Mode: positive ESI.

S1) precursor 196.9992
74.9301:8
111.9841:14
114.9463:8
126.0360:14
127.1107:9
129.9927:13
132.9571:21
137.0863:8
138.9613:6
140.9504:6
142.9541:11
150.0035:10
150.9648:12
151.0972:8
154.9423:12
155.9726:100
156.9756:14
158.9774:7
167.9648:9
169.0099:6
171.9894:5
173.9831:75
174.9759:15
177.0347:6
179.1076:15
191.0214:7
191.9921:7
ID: Likely inorganic or metal-containing ion. Confidence 0.80. Eluted at 4.0 min.

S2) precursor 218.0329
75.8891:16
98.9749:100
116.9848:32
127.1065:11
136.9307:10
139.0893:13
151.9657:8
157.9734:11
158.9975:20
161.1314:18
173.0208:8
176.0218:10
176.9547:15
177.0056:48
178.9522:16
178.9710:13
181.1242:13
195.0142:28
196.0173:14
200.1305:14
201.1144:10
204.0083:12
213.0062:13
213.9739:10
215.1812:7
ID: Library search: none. Formula: undetermined. Losses from the precursor: C2H2O to 176.0218. Eluted at 3.9 min.

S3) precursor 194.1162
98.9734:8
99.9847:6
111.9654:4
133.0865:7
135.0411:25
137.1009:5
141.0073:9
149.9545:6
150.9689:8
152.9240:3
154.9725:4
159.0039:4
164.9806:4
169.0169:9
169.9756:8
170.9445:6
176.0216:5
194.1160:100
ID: Ion formula probably C11H16NO2+. A better scan would help confirm this. Eluted at 4.0 min.

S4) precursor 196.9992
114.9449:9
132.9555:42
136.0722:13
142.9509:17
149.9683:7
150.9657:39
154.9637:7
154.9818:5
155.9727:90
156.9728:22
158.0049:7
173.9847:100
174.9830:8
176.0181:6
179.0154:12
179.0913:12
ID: Likely inorganic or metal-containing ion. Confidence 0.80. Eluted at 4.0 min.

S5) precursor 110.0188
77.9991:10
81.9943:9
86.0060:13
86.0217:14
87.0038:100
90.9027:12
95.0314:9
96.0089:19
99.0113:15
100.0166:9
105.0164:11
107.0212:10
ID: Likely magnesium adduct ion: MgC2H7O2Na+. Confidence 0.81. Eluted at 3.7 min.

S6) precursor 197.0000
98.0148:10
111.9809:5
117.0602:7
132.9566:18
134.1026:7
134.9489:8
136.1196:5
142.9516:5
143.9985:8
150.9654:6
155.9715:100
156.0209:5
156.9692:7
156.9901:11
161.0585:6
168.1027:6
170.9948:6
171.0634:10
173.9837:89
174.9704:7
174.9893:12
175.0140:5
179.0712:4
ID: Likely inorganic or metal-containing ion. Confidence 0.80. Eluted at 4.0 min.

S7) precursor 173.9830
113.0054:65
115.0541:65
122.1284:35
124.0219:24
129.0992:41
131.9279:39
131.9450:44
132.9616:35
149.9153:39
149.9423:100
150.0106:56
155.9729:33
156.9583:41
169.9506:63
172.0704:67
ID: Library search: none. Formula: undetermined. Losses from the precursor: H2O to 155.9729. Eluted at 3.9 min.

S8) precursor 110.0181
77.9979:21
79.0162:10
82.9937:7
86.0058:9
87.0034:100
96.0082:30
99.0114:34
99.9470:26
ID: Likely magnesium adduct ion: MgC2H7O2Na+. Confidence 0.81. Eluted at 3.8 min.

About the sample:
Source: Mus musculus
MS platform: Bruker impact HD (Q-TOF)
Sample: time: embryonic day 15.5
Data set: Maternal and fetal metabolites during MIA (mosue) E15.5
